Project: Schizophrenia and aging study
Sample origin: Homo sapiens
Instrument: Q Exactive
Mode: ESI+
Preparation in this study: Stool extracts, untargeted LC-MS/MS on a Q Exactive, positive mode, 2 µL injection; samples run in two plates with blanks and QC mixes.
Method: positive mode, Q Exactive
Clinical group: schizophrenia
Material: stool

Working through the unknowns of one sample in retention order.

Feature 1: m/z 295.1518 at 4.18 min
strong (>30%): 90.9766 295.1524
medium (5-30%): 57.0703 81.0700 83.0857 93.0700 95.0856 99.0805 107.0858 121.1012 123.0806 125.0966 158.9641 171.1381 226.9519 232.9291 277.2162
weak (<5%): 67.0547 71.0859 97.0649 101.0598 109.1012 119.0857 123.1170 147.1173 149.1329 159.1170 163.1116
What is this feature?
Likely formula C14H24O5 ([M+Na]+, ion C14H24NaO5+). Another ion of the same compound would help confirm this.
Peaks: 57.0703 = C4H9+ | 67.0547 = C5H7+ | 71.0859 = C5H11+ | 81.0700 = C6H9+ | 83.0857 = C6H11+ | 93.0700 = C7H9+ | 95.0856 = C7H11+ | 97.0649 = C6H9O+ | 99.0805 = C6H11O+ | 101.0598 = C5H9O2+ | 107.0858 = C8H11+ | 109.1012 = C8H13+ | 119.0857 = C9H11+ | 121.1012 = C9H13+ | 123.0806 = C8H11O+ | 123.1170 = C9H15+ | 125.0966 = C8H13O+ | 147.1173 = C11H15+ | 149.1329 = C11H17+ | 159.1170 = C12H15+ | 163.1116 = C11H15O+ | 171.1381 = C10H19O2+ | 295.1524 = C14H24NaO5+ precursor

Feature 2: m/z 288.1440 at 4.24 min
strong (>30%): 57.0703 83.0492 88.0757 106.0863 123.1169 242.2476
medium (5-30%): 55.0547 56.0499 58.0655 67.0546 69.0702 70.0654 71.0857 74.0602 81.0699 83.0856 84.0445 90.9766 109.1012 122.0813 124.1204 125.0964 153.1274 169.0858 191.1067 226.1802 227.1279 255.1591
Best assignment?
Best ion formula, uncertain: C13H22NO6+.
Peaks: 55.0547 = C4H7+ | 56.0499 = C3H6N+ | 57.0703 = C4H9+ | 58.0655 = C3H8N+ | 67.0546 = C5H7+ | 69.0702 = C5H9+ | 70.0654 = C4H8N+ | 71.0857 = C5H11+ | 74.0602 = C3H8NO+ | 81.0699 = C6H9+ | 83.0492 = C5H7O+ | 83.0856 = C6H11+ | 84.0445 = C4H6NO+ | 88.0757 = C4H10NO+ | 106.0863 = C4H12NO2+ | 109.1012 = C8H13+ | 122.0813 = C4H12NO3+ | 123.1169 = C9H15+ | 125.0964 = C8H13O+ | 153.1274 = C10H17O+ | 169.0858 = C9H13O3+ | 191.1067 = C12H15O2+ (loss of CH7NO4) | 227.1279 = C12H19O4+ (loss of CH3NO2)

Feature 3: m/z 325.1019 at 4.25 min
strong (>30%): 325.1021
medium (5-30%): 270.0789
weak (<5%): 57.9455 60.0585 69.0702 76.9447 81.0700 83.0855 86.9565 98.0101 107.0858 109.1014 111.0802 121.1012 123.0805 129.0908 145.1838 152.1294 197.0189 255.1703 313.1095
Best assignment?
By mass alone: 129.0908 C7H13O2+, 123.0805 C8H11O+, 121.1012 C9H13+, 111.0802 C7H11O+, 109.1014 C8H13+, 107.0858 C8H11+, 83.0855 C6H11+, 81.0700 C6H9+, 69.0702 C5H9+.

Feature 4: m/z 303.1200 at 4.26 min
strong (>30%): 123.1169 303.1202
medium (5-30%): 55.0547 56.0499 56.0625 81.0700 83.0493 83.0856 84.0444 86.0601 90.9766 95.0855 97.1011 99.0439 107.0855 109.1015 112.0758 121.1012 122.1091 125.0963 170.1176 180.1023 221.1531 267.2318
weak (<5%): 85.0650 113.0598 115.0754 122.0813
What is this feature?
Best ion formula, uncertain: C15H20NaO5+.
Peaks: 55.0547 = C4H7+ | 81.0700 = C6H9+ | 83.0493 = C5H7O+ | 83.0856 = C6H11+ | 85.0650 = C5H9O+ | 95.0855 = C7H11+ | 97.1011 = C7H13+ | 99.0439 = C5H7O2+ | 107.0855 = C8H11+ | 109.1015 = C8H13+ | 113.0598 = C6H9O2+ | 115.0754 = C6H11O2+ | 121.1012 = C9H13+ | 123.1169 = C9H15+ | 125.0963 = C8H13O+ | 303.1202 = C15H20NaO5+ precursor

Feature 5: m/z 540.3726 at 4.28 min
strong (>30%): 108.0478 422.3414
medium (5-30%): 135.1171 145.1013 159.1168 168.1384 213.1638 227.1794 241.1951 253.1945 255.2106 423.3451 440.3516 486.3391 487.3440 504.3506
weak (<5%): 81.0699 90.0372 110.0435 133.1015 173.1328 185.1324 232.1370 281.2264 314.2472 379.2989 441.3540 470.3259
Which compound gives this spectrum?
Best ion formula, uncertain: C30H54NO5S+.
Peaks: 90.0372 = C3H8NS+ | 108.0478 = C3H10NOS+ | 133.1015 = C10H13+ | 135.1171 = C10H15+ | 145.1013 = C11H13+ | 159.1168 = C12H15+ | 168.1384 = C10H18NO+ | 173.1328 = C13H17+ | 213.1638 = C16H21+ | 227.1794 = C17H23+ | 241.1951 = C18H25+ | 253.1945 = C19H25+ | 255.2106 = C19H27+ | 379.2989 = C27H39O+ | 422.3414 = C29H44NO+ | 440.3516 = C29H46NO2+ | 486.3391 = C30H48NO2S+ (loss of 3 H2O) | 504.3506 = C30H50NO3S+ (loss of 2 H2O)

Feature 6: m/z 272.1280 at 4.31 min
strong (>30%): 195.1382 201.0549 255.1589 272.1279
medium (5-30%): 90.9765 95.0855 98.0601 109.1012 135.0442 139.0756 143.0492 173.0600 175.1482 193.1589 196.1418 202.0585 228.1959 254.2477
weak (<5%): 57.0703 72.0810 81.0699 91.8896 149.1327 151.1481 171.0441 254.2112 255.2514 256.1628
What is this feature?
Ion formula C16H18NO3+; adduct and structure open.

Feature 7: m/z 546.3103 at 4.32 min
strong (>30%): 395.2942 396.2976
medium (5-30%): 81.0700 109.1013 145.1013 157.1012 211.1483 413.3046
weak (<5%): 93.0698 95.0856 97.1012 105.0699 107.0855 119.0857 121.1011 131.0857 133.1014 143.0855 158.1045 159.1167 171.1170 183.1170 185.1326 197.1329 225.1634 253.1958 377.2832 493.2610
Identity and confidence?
Likely formula C27H44O8S ([M+NH4]+, ion C27H48NO8S+).

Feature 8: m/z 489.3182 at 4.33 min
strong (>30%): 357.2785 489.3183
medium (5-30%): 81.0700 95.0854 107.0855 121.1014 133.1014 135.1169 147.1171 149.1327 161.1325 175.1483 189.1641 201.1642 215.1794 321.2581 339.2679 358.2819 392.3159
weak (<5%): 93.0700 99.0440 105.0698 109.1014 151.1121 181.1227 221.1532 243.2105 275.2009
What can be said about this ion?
Best ion formula, uncertain: C27H46NaO6+.
Peaks: 81.0700 = C6H9+ | 95.0854 = C7H11+ | 99.0440 = C5H7O2+ | 107.0855 = C8H11+ | 109.1014 = C8H13+ | 121.1014 = C9H13+ | 133.1014 = C10H13+ | 135.1169 = C10H15+ | 147.1171 = C11H15+ | 149.1327 = C11H17+ | 151.1121 = C10H15O+ | 161.1325 = C12H17+ | 175.1483 = C13H19+ | 189.1641 = C14H21+ | 201.1642 = C15H21+ | 215.1794 = C16H23+ | 221.1532 = C14H21O2+ | 275.2009 = C18H27O2+ | 321.2581 = C24H33+ | 339.2679 = C24H35O+ | 357.2785 = C24H37O2+ | 489.3183 = C27H46NaO6+ precursor

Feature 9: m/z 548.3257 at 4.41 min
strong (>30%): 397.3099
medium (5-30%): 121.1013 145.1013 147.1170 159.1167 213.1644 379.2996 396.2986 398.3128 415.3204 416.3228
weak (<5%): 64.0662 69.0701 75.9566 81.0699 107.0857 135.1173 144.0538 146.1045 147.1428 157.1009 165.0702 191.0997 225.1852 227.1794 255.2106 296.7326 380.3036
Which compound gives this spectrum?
Likely formula C27H46O8S ([M+NH4]+, ion C27H50NO8S+).

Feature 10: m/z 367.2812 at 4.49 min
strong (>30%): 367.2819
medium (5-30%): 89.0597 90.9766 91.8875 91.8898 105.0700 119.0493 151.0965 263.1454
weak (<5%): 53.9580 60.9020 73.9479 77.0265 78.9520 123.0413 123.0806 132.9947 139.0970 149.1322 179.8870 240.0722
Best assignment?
By mass alone: 151.0965 C6H15O4+, 149.1322 C11H17+, 123.0806 C8H11O+, 105.0700 C8H9+, 89.0597 C4H9O2+. Possible markers: 89.0597 (polyethylene glycol unit).

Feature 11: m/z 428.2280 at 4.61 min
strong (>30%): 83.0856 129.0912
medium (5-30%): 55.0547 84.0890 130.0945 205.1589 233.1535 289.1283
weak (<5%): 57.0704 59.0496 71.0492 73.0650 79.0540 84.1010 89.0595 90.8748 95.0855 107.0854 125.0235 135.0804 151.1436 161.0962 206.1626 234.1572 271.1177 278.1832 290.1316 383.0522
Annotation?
Likely formula C21H30O8 ([M+NH4]+, ion C21H34NO8+).
Peaks: 55.0547 = C4H7+ | 83.0856 = C6H11+ | 129.0912 = C7H13O2+ | 205.1589 = C14H21O+ | 233.1535 = C15H21O2+ | 289.1283 = C13H21O7+

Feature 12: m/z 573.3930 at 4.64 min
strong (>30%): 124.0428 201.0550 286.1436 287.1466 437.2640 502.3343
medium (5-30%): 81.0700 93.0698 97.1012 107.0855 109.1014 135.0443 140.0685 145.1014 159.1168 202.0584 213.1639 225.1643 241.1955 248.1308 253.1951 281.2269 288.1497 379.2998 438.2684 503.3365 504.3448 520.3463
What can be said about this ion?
By mass alone: 159.1168 C12H15+, 145.1014 C11H13+, 109.1014 C8H13+, 107.0855 C8H11+, 97.1012 C7H13+, 93.0698 C7H9+, 81.0700 C6H9+. Candidate ion formulas, none certain: C30H57N2O6S+, score 0.10.

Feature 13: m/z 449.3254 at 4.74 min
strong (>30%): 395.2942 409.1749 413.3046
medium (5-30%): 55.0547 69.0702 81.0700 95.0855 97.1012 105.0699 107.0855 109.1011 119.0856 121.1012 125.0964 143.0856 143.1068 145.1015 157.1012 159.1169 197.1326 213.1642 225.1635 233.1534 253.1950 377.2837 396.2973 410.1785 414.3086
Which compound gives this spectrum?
Ion formula C27H45O5+; adduct and structure open.
Peaks: 55.0547 = C4H7+ | 69.0702 = C5H9+ | 81.0700 = C6H9+ | 95.0855 = C7H11+ | 97.1012 = C7H13+ | 105.0699 = C8H9+ | 107.0855 = C8H11+ | 109.1011 = C8H13+ | 119.0856 = C9H11+ | 121.1012 = C9H13+ | 125.0964 = C8H13O+ | 143.0856 = C11H11+ | 143.1068 = C8H15O2+ | 145.1015 = C11H13+ | 157.1012 = C12H13+ | 159.1169 = C12H15+ | 197.1326 = C15H17+ | 213.1642 = C16H21+ | 225.1635 = C17H21+ | 233.1534 = C15H21O2+ | 377.2837 = C27H37O+ (loss of H8O4) | 395.2942 = C27H39O2+ (loss of 3 H2O) | 413.3046 = C27H41O3+ (loss of 2 H2O)

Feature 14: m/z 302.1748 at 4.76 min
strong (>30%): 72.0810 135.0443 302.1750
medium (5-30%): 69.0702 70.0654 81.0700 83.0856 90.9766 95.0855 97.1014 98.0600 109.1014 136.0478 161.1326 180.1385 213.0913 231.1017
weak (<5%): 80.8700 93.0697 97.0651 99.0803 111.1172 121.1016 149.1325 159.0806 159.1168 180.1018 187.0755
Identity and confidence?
Tentatively Piperamide-C7:1, O=C(CCCCC=Cc1ccc2c(c1)OCO2)N1CCCC1 (C18H23NO3, [M+H]+).
Peaks: 69.0702 = C5H9+ | 70.0654 = C4H8N+ | 72.0810 = C4H10N+ | 81.0700 = C6H9+ | 83.0856 = C6H11+ | 93.0697 = C7H9+ | 95.0855 = C7H11+ | 97.1014 = C7H13+ | 98.0600 = C5H8NO+ | 99.0803 = C6H11O+ | 109.1014 = C8H13+ | 121.1016 = C9H13+ | 135.0443 = C8H7O2+ | 149.1325 = C11H17+ | 161.1326 = C12H17+ | 180.1018 = C10H14NO2+ | 180.1385 = C11H18NO+ | 187.0755 = C12H11O2+ | 213.0913 = C14H13O2+ (loss of C4H11NO) | 231.1017 = C14H15O3+ (loss of C4H9N) | 302.1750 = C18H24NO3+ precursor
Structure candidates for C18H23NO3 [M+H]+, most likely first: Piperamide-C7:1, O=C(CCCCC=Cc1ccc2c(c1)OCO2)N1CCCC1 (0.60) | none of these (0.40)

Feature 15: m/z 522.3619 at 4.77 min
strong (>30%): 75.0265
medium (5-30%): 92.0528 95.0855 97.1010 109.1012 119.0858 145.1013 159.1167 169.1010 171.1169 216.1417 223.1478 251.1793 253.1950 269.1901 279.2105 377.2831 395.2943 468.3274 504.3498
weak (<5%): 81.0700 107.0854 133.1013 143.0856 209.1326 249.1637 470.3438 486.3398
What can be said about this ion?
Ion formula C24H53NNaO9+; adduct and structure open. Another ion of the same compound would help confirm this. Much of the strong signal is not assigned to this ion.
